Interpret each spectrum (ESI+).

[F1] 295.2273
Large, > 15 %: 79.0546 [C6H7+] 81.0323 81.0692 [C6H9+] 83.0476 83.0856 [C6H11+] 91.0535 [C7H7+] 93.0697 [C7H9+] 95.0499 [C6H7O+] 97.0646 [C6H9O+ loss of C12H22O2] 105.0448 105.0695 [C8H9+ loss of C10H22O3] 119.0854 [C9H11+ loss of C9H20O3] 151.1117 [C10H15O+ loss of C8H16O2] 277.2172 [C18H29O2+ loss of H2O].
ID: Composition C18H31O3+; not identified further. A better scan would help confirm this. (p = 0.93). Retention time: 168 s.

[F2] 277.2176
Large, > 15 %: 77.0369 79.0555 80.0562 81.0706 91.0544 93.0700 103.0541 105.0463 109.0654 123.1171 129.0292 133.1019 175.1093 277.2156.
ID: Composition C18H29O2+; not identified further. Retention time: 167 s.

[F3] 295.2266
Large, > 15 %: 79.0538 [C6H7+] 81.0327 [C5H5O+] 81.0700 [C6H9+] 91.0549 [C7H7+] 95.0494 [C6H7O+] 95.0853 [C7H11+] 105.0438 105.0704 [C8H9+ loss of C10H22O3] 119.0867 133.0996 137.0963 [C9H13O+ loss of C9H18O2] 151.1097 277.2169 [C18H29O2+ loss of H2O] 295.2233 [precursor].
ID: Composition C18H31O3+; not identified further. A better scan would help confirm this. (p = 0.97). Retention time: 169 s.

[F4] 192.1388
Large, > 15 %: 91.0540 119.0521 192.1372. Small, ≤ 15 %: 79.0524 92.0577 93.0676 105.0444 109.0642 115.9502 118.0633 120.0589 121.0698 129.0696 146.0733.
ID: Composition C12H18NO+; not identified further. A better scan would help confirm this. Much of the strong signal is not assigned to this ion. Retention time: 173 s.

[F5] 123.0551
Large, > 15 %: 80.0489 [C5H6N+ loss of HNCO] 123.0552 [precursor]. Small, ≤ 15 %: 78.0331 [C5H4N+ loss of CH3NO] 78.0922 81.0311 84.0640 96.0451 [C5H6NO+ loss of HCN] 106.0285 [C6H4NO+ loss of NH3] 107.9368.
ID: [M+H]+ of C6H6N2O, probably Nicotinamide, NC(=O)c1cccnc1. Likely class: Pyridines and derivatives. (p = 0.89). Retention time: 172 s.
Candidates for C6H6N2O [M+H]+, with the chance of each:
- Nicotinamide, NC(=O)c1cccnc1, p=89%
- none of these, p=11%

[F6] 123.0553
Large, > 15 %: 78.0358 80.0496 [C5H6N+ loss of HNCO] 123.0546 [precursor]. Small, ≤ 15 %: 95.0477 96.0467 105.0364 106.0305 116.9742.
ID: [M+H]+ of C6H6N2O, probably Nicotinamide, NC(=O)c1cccnc1. Likely class: Pyridines and derivatives. A better scan would help confirm this. (p = 0.82). Retention time: 173 s.
Candidates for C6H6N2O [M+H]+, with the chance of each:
- Nicotinamide, NC(=O)c1cccnc1, p=82%
- none of these, p=18%

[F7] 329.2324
Large, > 15 %: 79.0554 81.0341 [C5H5O+] 81.0694 [C6H9+] 83.0494 [C5H7O+] 83.0862 [C6H11+] 91.0543 [C7H7+] 93.0688 [C7H9+] 95.0850 [C7H11+] 105.0432 105.0715 109.0990 157.1231 [C9H17O2+ loss of C9H16O3] 211.1317 [C12H19O3+ loss of C6H14O2] 293.2083.
ID: Composition C18H33O5+; not identified further. A better scan would help confirm this. (p = 0.94). Retention time: 174 s.

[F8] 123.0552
Large, > 15 %: 78.0337 [C5H4N+ loss of CH3NO] 80.0500 [C5H6N+ loss of HNCO] 123.0550 [precursor]. Small, ≤ 15 %: 81.0525 96.0439 [C5H6NO+ loss of HCN] 106.0301 107.0858 115.0949.
ID: [M+H]+ of C6H6N2O, probably Nicotinamide, NC(=O)c1cccnc1. Likely class: Pyridines and derivatives. (p = 0.90). Retention time: 171 s.
Candidates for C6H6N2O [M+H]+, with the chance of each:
- Nicotinamide, NC(=O)c1cccnc1, p=90%
- none of these, p=10%

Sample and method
Sample origin: Mus musculus
Acquired on: maXis
Health: uninfected control
Material: heart tissue
Dataset: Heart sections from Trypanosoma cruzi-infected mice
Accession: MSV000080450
